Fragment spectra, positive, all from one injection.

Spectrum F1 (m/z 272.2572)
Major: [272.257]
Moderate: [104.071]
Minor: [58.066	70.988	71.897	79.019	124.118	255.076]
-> C16H34NO2+; most likely C16H33NO2 as [M+H]+. No structure assigned. Likely class: Carboxylic acids and derivatives. (p = 0.74). Eluted at 8.5 min.
Candidates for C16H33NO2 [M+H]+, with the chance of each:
2-(Dodecyldimethylammonio)acetate, CCCCCCCCCCCC[N+](C)(C)CC(=O)[O-], p=0.30
dodecyl 2-(dimethylamino)acetate, CCCCCCCCCCCCOC(=O)CN(C)C, p=0.08
something else, p=0.62
Assigned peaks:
58.066 = C3H8N+
104.071 = C4H10NO2+
272.257 = C16H34NO2+ (precursor)

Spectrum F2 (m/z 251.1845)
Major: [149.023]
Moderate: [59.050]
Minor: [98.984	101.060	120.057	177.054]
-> Ion formula probably C12H27O5+. The call may need more than this one scan. Much of the strong signal is not assigned to this ion. Eluted at 8.5 min.

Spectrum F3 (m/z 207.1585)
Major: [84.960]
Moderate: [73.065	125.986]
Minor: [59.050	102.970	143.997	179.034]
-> C10H23O4+; most likely C10H22O4 as [M+H]+. No structure assigned. Much of the strong signal is not assigned to this ion. Eluted at 8.5 min.

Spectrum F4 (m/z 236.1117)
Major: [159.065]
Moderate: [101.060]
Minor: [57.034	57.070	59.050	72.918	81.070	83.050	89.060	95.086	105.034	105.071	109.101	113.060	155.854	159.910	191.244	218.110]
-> Likely triacetin, CC(=O)OCC(COC(C)=O)OC(C)=O (C9H14O6, [M+NH4]+). Likely class: Carboxylic acids and derivatives. (p = 0.71). Eluted at 8.6 min.
Candidates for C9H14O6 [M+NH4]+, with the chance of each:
triacetin, CC(=O)OCC(COC(C)=O)OC(C)=O, p=0.71
1,1-diacetyloxypropan-2-yl acetate, CC(=O)OC(C)C(OC(C)=O)OC(C)=O, p=0.06
something else, p=0.23
Assigned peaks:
57.034 = C3H5O+
57.070 = C4H9+
59.050 = C3H7O+
81.070 = C6H9+
83.050 = C5H7O+
89.060 = C4H9O2+
95.086 = C7H11+
101.060 = C5H9O2+
105.034 = C7H5O+
109.101 = C8H13+
113.060 = C6H9O2+
159.065 = C7H11O4+ (loss of C2H7NO2)

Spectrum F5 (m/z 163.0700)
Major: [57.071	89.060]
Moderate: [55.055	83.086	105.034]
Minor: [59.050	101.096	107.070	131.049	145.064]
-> Small ions: 107.070 C4H11O3+, 89.060 C4H9O2+. Often a marker: 89.060 (polyethylene glycol unit); isomers are possible. No confident formula. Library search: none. Eluted at 8.6 min.

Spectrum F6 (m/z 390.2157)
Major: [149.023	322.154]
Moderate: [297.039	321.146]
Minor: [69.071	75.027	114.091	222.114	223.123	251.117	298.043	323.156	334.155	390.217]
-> C24H28N3O2+; most likely C24H27N3O2 as [M+H]+. No structure assigned. A better scan would help confirm this. (p = 0.72). Eluted at 8.6 min.
Assigned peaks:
69.071 = C5H9+
114.091 = C6H12NO+
223.123 = C15H15N2+
251.117 = C16H15N2O+
321.146 = C19H19N3O2+•
322.154 = C19H20N3O2+ (loss of C5H8)
334.155 = C20H20N3O2+ (loss of C4H8)
390.217 = C24H28N3O2+ (precursor)

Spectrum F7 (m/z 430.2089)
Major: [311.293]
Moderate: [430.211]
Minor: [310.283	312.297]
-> The ion is C24H29N3NaO3+. This ion alone may not settle the call. Much of the strong signal is not assigned to this ion. Eluted at 8.6 min.

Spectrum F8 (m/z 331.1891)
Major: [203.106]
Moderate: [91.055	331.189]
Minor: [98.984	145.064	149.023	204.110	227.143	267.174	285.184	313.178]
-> Likely 15-Hydroxy-7-oxodehydroabietic acid, CC(C)(O)c1ccc2c(c1)C(=O)CC1C(C)(C(=O)O)CCCC21C (C20H26O4, [M+H]+). Likely class: Prenol lipids. (p = 0.70). Eluted at 8.6 min.
Candidates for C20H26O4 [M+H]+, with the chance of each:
15-Hydroxy-7-oxodehydroabietic acid, CC(C)(O)c1ccc2c(c1)C(=O)CC1C(C)(C(=O)O)CCCC21C, p=0.70
something else, p=0.30
Assigned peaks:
91.055 = C7H7+
145.064 = C10H9O+
149.023 = C8H5O3+
203.106 = C13H15O2+
227.143 = C16H19O+
267.174 = C19H23O+ (loss of CH2O2 + H2O)
285.184 = C19H25O2+ (loss of CH2O2)
313.178 = C20H25O3+ (loss of H2O)
331.189 = C20H27O4+ (precursor)

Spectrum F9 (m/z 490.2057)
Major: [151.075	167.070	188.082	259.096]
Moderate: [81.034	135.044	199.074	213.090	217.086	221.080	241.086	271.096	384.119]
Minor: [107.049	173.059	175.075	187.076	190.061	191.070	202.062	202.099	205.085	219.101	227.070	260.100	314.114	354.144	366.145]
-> Probably not a sample metabolite as such: calcium adduct ion, CaC16H39N4O8Cl+. (p = 0.55). Eluted at 8.6 min.

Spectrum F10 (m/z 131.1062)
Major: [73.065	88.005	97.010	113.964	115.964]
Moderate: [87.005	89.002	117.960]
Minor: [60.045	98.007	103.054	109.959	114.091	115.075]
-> C7H15O2+; most likely C7H14O2 as [M+H]+. No structure assigned. Much of the strong signal is not assigned to this ion. Eluted at 8.6 min.

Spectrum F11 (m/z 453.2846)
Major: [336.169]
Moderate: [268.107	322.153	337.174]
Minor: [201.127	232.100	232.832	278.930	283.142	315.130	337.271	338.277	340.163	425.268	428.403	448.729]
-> Ion formula probably C26H37N4O3+. (p = 0.78). Eluted at 8.6 min.
Assigned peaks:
201.127 = C14H17O+
268.107 = C15H14N3O2+
283.142 = C17H19N2O2+
322.153 = C19H20N3O2+
336.169 = C20H22N3O2+

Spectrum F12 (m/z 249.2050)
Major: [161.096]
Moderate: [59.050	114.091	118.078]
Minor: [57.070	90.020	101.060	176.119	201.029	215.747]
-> Small ions: 59.050 C3H7O+, 57.070 C4H9+. No confident formula. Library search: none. Eluted at 8.6 min.

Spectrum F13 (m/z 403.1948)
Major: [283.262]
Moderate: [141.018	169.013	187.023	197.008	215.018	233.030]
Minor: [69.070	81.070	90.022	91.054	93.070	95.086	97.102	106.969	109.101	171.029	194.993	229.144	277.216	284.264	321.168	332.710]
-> Ion formula probably C19H31O9+. This ion alone may not settle the call. (p = 0.60). Eluted at 8.7 min.
Assigned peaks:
69.070 = C5H9+
81.070 = C6H9+
91.054 = C7H7+
93.070 = C7H9+
95.086 = C7H11+
97.102 = C7H13+
109.101 = C8H13+
141.018 = C6H5O4+
169.013 = C7H5O5+
171.029 = C7H7O5+
187.023 = C7H7O6+
197.008 = C8H5O6+
215.018 = C8H7O7+
229.144 = C12H21O4+
233.030 = C8H9O8+
321.168 = C18H25O5+ (loss of CH6O4)

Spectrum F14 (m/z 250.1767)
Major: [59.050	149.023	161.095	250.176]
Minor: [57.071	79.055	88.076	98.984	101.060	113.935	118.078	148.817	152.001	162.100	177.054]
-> The ion is C13H25NNaO2+. This ion alone may not settle the call. Much of the strong signal is not assigned to this ion. Eluted at 8.7 min.

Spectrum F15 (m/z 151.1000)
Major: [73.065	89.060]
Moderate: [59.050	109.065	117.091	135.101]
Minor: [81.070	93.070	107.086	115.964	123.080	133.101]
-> Small ions: 123.080 C8H11O+, 109.065 C7H9O+, 107.086 C8H11+, 93.070 C7H9+, 81.070 C6H9+. No confident formula. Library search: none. Eluted at 8.7 min.

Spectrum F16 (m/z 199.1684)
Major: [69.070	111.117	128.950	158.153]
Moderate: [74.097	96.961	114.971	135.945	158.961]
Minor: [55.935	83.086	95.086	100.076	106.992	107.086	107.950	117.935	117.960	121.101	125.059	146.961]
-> C12H23O2+; most likely C12H22O2 as [M+H]+. No structure assigned. Much of the strong signal is not assigned to this ion. Eluted at 8.7 min.

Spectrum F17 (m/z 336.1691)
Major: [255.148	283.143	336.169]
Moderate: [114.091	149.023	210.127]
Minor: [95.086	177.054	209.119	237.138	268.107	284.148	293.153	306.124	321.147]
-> Formula candidates: C20H22N3O2+ (score 0.76, explains 79%). If right, neutral C20H21N3O2, [M+H]+. If C20H22N3O2+: fragment formulas: 306.124 C18H16N3O2+, 283.143 C17H19N2O2+, 268.107 C15H14N3O2+, 255.148 C16H19N2O+, 237.138 C16H17N2+, 210.127 C15H16N+, 114.091 C6H12NO+, 95.086 C7H11+. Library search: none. Eluted at 8.7 min.

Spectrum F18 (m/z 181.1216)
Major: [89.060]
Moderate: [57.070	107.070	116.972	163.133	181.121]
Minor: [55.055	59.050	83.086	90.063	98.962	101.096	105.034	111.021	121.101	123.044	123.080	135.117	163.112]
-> C11H17O2+; most likely C11H16O2 as [M+H]+. No structure assigned. (p = 0.80). Eluted at 8.7 min.
Candidates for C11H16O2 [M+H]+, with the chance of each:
Dihydroactinidiolide, CC1(C)CCCC2(C)OC(=O)C=C12, p=0.06
CC1=C(C)C2(C)CC(=O)OC2(C)C1, p=0.05
something else, p=0.89
Assigned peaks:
55.055 = C4H7+
57.070 = C4H9+
59.050 = C3H7O+
83.086 = C6H11+ (loss of C5H6O2)
101.096 = C6H13O+ (loss of C5H4O)
121.101 = C9H13+ (loss of C2H4O2)
123.044 = C7H7O2+ (loss of C4H10)
123.080 = C8H11O+ (loss of C3H6O)
135.117 = C10H15+ (loss of CH2O2)
163.112 = C11H15O+ (loss of H2O)
181.121 = C11H17O2+ (precursor)

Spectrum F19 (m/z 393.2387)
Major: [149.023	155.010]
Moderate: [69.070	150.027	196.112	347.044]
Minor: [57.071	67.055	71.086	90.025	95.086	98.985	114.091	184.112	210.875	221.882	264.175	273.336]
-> Tentatively CPA(16:0/0:0), CCCCCCCCCCCCCCCC(=O)OCC1COP(=O)(O)O1 or a related isomer (C19H37O6P, [M+H]+). Likely class: Glycerophospholipids. (p = 0.50). Eluted at 8.7 min.
Candidates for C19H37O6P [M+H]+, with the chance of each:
CPA(16:0/0:0), CCCCCCCCCCCCCCCC(=O)OCC1COP(=O)(O)O1, p=0.31
something else, p=0.69
Assigned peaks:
57.071 = C4H9+
67.055 = C5H7+
69.070 = C5H9+
71.086 = C5H11+
95.086 = C7H11+
98.985 = H4O4P+
149.023 = C8H5O3+
155.010 = C3H8O5P+

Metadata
Organisms in the study include: Bacteria, Fungi
Mass spectrometer: Q Exactive Plus
Sample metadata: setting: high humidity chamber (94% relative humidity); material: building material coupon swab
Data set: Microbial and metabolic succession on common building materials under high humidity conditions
